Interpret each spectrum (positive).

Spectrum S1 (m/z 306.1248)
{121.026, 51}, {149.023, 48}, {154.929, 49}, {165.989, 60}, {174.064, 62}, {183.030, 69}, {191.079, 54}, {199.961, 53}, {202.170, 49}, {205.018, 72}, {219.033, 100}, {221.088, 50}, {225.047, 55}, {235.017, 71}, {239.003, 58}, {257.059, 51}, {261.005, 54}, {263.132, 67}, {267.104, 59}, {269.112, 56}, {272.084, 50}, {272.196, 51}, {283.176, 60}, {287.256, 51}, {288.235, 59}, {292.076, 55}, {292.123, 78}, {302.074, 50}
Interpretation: Best ion formula, uncertain: C16H17N3NaO2+. Another ion of the same compound would help confirm this. Elutes at 241 s.

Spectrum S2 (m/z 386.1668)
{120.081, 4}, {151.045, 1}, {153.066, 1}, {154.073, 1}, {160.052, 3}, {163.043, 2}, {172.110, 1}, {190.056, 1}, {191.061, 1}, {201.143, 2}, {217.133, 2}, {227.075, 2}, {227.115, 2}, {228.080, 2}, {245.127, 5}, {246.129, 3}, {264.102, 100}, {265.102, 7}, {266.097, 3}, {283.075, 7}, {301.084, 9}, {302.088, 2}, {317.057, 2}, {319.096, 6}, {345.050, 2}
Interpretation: No annotation. Elutes at 228 s.

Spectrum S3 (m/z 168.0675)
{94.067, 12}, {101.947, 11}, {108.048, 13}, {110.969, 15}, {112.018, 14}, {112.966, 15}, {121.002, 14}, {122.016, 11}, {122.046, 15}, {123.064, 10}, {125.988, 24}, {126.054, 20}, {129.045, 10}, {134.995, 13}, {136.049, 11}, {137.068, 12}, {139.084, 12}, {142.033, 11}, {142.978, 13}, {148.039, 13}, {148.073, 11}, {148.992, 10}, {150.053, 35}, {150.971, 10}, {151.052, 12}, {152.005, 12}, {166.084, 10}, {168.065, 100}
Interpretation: Ion C8H10NO3+, likely [M+H]+ of C8H9NO3; structure open. Some main peaks are unassigned, so the spectrum may be mixed. Elutes at 269 s.

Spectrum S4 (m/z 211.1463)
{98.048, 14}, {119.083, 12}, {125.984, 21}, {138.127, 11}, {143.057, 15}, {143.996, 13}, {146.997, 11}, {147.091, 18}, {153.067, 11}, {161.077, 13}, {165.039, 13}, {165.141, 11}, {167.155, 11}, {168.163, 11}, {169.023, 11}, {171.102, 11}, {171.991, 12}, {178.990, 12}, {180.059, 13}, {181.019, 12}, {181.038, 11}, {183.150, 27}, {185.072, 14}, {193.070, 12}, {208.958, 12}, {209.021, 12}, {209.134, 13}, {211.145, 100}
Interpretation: Best ion formula, uncertain: C11H19N2O2+. A better scan would help confirm this. Some main peaks are unassigned, so the spectrum may be mixed. Elutes at 221 s.

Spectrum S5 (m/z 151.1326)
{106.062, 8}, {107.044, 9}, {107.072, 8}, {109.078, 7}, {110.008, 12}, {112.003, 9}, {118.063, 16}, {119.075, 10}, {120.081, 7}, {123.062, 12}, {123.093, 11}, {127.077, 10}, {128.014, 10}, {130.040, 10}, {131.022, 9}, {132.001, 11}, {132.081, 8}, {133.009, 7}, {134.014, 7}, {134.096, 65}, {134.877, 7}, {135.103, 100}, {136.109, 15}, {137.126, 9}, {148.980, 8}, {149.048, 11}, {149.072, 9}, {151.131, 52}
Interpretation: No confident match or formula. Elutes at 213 s.

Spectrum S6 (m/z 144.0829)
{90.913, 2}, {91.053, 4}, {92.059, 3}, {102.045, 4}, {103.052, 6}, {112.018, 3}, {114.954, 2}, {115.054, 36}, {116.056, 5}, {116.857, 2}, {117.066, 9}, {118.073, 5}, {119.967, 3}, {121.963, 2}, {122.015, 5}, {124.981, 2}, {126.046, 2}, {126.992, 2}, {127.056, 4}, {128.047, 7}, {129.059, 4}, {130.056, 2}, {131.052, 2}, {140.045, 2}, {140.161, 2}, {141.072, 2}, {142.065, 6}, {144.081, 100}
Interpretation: Best ion formula, uncertain: C10H10N+. Estimated probability 0.66. Elutes at 262 s.
Peak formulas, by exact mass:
144.081 precursor
128.047 C9H6N+
127.056 C10H7+
115.054 C9H7+
91.053 C7H7+

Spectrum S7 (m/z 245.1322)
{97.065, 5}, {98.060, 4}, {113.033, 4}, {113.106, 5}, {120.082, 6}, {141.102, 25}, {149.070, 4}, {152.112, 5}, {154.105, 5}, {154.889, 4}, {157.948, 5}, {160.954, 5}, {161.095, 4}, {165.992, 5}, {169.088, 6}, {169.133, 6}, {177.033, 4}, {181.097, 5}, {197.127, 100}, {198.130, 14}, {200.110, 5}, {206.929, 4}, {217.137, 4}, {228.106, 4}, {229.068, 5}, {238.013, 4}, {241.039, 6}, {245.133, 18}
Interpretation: Neutral losses: CH4S to 197.127. Formula candidates: C11H21N2O2S+ (65% of fragment height); C14H17N2O2+ (55% of fragment height). If C11H21N2O2S+: fragment formulas: 228.106 C11H18NO2S+, 217.137 C10H21N2OS+, 200.110 C10H18NOS+, 197.127 C10H17N2O2+, 181.097 C9H13N2O2+, 169.133 C9H17N2O+, 161.095 C11H13O+, 149.070 C8H9N2O+, 141.102 C7H13N2O+, 113.106 C6H13N2+, 113.033 C4H5N2O2+, 98.060 C5H8NO+, 97.065 C6H9O+. Elutes at 250 s.

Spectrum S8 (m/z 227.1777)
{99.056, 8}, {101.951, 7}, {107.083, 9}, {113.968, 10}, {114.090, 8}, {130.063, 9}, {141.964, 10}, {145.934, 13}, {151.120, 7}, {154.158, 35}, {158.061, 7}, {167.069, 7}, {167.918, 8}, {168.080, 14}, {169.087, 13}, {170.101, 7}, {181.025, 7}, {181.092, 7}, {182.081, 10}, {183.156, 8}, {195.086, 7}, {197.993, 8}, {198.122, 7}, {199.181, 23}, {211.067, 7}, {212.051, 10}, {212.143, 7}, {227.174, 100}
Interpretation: Best ion formula, uncertain: C12H23N2O2+. A better scan would help confirm this. Elutes at 281 s.

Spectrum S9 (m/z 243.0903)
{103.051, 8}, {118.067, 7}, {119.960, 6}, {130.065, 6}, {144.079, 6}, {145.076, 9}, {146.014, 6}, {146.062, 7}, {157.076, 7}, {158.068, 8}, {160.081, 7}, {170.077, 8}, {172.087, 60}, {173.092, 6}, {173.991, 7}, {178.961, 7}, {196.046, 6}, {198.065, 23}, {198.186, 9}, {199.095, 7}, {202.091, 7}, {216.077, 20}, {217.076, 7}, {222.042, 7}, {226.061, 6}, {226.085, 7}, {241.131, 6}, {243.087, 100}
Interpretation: [M+H]+ of C12H10N4O2; best candidate, uncertain: lumichrome, Cc1cc2nc3[nH]c(=O)[nH]c(=O)c3nc2cc1C. Likely class: Pteridines and derivatives. Estimated probability 0.62. Elutes at 259 s.
Peak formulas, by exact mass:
243.087 precursor
226.061 C12H8N3O2+
216.077 C11H10N3O2+
198.065 C11H8N3O+
172.087 C10H10N3+
157.076 C10H9N2+
145.076 C9H9N2+
144.079 C10H10N+
130.065 C9H8N+
Chance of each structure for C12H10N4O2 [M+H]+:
lumichrome, Cc1cc2nc3[nH]c(=O)[nH]c(=O)c3nc2cc1C: 62%
none of these: 38%

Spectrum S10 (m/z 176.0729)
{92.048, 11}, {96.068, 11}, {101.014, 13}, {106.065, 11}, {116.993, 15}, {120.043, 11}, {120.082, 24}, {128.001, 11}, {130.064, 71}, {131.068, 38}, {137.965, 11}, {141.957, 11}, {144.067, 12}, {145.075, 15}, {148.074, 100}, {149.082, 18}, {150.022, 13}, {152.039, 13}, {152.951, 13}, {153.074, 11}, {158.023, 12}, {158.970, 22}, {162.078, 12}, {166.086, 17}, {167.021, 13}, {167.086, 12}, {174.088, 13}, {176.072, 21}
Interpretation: Best ion formula, uncertain: C10H10NO2+. Some main peaks are unassigned, so the spectrum may be mixed. Elutes at 241 s.

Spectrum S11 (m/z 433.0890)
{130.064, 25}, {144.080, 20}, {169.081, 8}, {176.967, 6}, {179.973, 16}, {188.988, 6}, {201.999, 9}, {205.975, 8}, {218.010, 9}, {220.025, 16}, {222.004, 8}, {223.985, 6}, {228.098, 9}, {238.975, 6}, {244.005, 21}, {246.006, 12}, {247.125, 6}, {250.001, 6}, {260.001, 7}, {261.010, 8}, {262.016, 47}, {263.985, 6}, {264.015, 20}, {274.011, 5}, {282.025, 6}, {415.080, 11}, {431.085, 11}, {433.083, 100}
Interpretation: No annotation. Elutes at 305 s.

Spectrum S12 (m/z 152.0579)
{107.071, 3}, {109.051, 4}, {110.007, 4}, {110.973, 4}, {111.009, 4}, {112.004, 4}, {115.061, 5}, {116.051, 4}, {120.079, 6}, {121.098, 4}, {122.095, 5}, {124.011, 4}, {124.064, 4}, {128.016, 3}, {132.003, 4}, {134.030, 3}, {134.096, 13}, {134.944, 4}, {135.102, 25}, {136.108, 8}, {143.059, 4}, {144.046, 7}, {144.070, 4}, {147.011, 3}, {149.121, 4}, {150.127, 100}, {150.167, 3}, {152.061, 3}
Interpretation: Composition C5H6N5O+; not identified further. Some main peaks are unassigned, so the spectrum may be mixed. Elutes at 235 s.

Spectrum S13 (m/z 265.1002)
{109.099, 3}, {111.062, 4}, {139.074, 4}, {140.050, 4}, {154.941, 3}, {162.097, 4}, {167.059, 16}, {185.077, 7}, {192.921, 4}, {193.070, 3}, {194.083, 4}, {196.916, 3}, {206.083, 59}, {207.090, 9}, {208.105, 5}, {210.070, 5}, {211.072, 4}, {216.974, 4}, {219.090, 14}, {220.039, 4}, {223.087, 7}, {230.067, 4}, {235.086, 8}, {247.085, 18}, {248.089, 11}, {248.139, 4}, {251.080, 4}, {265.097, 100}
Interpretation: [M+H]+ of C16H12N2O2; best candidate, uncertain: Perlolyrine, OCc1ccc(-c2nccc3c2[nH]c2ccccc23)o1. A better scan would help confirm this. Estimated probability 0.63. Elutes at 253 s.
Peak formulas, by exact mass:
265.097 precursor
251.080 C15H11N2O2+
247.085 C16H11N2O+
235.086 C15H11N2O+
223.087 C14H11N2O+
219.090 C15H11N2+
207.090 C14H11N2+
167.059 C11H7N2+
140.050 C10H6N+
Chance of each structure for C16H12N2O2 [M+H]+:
Perlolyrine, OCc1ccc(-c2nccc3c2[nH]c2ccccc23)o1: 63%
none of these: 37%

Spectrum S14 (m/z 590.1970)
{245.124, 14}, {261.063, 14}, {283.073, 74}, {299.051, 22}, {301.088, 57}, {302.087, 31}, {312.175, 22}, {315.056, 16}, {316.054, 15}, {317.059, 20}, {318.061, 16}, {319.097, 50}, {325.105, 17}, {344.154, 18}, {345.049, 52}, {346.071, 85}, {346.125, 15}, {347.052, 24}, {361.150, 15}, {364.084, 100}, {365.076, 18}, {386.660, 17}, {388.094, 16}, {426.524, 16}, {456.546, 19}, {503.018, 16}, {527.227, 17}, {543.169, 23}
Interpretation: Not annotated. Elutes at 229 s.

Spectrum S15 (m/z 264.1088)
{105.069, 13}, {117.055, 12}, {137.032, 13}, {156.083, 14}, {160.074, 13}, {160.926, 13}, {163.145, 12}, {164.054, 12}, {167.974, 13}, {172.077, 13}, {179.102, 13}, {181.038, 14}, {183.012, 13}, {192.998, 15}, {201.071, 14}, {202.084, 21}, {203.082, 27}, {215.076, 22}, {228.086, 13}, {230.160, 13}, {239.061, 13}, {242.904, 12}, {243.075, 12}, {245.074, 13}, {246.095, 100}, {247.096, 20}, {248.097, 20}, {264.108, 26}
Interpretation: Neutral losses: H2O to 246.095, 2 H2O to 228.086. Elutes at 269 s.

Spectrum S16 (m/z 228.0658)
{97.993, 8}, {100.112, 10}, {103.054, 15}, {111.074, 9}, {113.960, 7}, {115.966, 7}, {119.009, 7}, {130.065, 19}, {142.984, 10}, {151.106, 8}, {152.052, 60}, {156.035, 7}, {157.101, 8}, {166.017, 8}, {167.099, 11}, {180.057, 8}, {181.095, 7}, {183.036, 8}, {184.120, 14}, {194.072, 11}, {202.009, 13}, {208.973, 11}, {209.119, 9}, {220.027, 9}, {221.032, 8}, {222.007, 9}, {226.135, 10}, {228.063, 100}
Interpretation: Best ion formula, uncertain: C11H11NNaO3+. Another ion of the same compound would help confirm this. Some main peaks are unassigned, so the spectrum may be mixed. Elutes at 221 s.

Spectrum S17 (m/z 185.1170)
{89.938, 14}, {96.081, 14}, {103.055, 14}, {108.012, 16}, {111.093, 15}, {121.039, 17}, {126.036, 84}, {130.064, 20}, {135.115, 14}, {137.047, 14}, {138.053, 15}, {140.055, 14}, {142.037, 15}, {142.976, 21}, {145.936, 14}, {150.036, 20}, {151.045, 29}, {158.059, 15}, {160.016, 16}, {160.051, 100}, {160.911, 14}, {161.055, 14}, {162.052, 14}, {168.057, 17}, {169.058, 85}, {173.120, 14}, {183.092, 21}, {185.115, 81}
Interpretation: Low-mass fragments fit 111.093 C6H11N2+. Elutes at 231 s.

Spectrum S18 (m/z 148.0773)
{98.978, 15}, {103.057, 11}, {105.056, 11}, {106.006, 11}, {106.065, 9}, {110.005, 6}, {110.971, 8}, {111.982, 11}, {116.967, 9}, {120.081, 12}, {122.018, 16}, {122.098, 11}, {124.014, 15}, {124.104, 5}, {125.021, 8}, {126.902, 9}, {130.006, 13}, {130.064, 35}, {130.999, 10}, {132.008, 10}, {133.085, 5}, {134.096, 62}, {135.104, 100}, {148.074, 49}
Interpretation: Neutral losses: CO to 120.081. Elutes at 241 s.

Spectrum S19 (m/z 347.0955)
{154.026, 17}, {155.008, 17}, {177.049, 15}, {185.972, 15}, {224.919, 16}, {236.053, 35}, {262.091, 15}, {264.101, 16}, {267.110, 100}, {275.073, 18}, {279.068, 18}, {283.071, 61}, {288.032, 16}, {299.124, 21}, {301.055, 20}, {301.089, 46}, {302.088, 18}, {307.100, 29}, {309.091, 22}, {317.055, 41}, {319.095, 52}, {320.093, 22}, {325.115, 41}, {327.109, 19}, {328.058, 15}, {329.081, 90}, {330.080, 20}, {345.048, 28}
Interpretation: Best ion formula, uncertain: C21H15O5+. A better scan would help confirm this. Some main peaks are unassigned, so the spectrum may be mixed. Elutes at 218 s.

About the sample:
Source: Actinomyces meyeri
Acquired on: maXis
Preparation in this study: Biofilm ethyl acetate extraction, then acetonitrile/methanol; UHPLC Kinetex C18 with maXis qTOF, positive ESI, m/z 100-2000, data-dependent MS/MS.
Run details: material: biofilm extract
Study: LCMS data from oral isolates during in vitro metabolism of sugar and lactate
